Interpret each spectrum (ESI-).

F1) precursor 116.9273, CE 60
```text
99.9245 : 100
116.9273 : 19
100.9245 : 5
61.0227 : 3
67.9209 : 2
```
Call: Reads as inorganic or metal-containing ion. Estimated probability 0.65. Elutes at 5.0 min.

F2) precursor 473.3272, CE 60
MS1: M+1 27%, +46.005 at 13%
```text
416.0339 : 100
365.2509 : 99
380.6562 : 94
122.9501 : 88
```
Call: Best ion formula, uncertain: C29H45O5-. Much of the strong signal is not assigned to this ion. Elutes at 5.0 min.

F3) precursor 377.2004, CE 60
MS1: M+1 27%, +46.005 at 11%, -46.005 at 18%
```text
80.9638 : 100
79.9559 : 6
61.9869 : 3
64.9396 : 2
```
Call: Best ion formula, uncertain: C18H33O6S-. A better scan would help confirm this. Elutes at 5.1 min.

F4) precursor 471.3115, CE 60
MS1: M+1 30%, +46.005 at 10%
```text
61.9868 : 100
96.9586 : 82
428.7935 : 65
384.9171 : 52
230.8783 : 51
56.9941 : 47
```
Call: Best ion formula, uncertain: C29H43O5-. This ion alone may not settle the call. Much of the strong signal is not assigned to this ion. Elutes at 5.1 min.

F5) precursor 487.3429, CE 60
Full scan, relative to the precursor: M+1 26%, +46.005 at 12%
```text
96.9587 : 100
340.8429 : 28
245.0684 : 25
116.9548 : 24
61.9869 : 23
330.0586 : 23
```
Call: Best ion formula, uncertain: C30H47O5-. A better scan would help confirm this. Much of the strong signal is not assigned to this ion. Elutes at 5.2 min.

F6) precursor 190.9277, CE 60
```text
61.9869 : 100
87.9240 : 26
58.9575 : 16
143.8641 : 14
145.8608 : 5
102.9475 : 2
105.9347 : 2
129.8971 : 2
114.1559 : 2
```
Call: Reads as inorganic or metal-containing ion. Estimated probability 0.80. Elutes at 5.2 min.

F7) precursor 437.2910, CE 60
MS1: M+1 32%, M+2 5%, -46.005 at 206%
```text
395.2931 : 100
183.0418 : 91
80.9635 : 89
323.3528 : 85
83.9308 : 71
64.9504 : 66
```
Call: Ion formula C25H41O6-; adduct and structure open. A better scan would help confirm this. Much of the strong signal is not assigned to this ion. Elutes at 5.4 min.

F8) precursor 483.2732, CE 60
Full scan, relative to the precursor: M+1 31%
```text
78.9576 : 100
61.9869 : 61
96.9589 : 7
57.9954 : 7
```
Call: Best ion formula, uncertain: C22H44O9P-. A better scan would help confirm this. Elutes at 5.5 min.

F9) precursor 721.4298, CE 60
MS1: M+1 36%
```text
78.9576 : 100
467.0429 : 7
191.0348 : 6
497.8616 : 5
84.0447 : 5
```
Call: Best ion formula, uncertain: C36H66O12P-. Elutes at 5.5 min.

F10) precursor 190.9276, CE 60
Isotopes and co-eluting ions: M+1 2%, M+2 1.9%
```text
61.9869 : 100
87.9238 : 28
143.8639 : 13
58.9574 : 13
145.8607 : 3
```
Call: Reads as inorganic or metal-containing ion. Estimated probability 0.80. Elutes at 5.6 min.

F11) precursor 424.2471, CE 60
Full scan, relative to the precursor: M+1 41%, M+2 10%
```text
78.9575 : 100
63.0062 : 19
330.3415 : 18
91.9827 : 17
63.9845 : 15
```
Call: Best ion formula, uncertain: C19H39NO7P-. Much of the strong signal is not assigned to this ion. Elutes at 5.6 min.

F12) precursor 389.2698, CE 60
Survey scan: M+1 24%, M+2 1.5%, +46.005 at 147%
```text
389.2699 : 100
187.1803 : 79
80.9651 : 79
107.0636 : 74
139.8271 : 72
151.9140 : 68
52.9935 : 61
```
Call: Best ion formula, uncertain: C24H37O4-. Much of the strong signal is not assigned to this ion. Elutes at 5.7 min.

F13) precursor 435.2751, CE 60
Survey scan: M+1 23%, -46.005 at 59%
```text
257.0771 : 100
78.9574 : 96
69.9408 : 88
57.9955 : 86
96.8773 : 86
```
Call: Best ion formula, uncertain: C25H39O6-. Much of the strong signal is not assigned to this ion. Elutes at 5.7 min.

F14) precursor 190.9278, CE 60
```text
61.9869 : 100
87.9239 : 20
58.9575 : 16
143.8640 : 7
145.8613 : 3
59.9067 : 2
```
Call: Reads as inorganic or metal-containing ion. Estimated probability 0.80. Elutes at 5.8 min.

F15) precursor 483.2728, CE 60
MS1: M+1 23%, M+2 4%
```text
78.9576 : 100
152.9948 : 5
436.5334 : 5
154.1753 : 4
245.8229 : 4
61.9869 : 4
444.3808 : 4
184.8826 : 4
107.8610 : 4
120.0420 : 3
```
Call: Best ion formula, uncertain: C22H44O9P-. Elutes at 5.9 min.

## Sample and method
MS platform: Thermo Q Exactive Orbitrap
Preparation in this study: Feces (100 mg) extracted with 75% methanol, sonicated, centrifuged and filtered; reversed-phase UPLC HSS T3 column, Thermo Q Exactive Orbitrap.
Run details: run type: pooled QC; chromatography: Reversed phase; ACQUITY UPLC HSS T3 (100 x 2.1mm, 1.8um); material: Feces; duration: 2 weeks
Dataset: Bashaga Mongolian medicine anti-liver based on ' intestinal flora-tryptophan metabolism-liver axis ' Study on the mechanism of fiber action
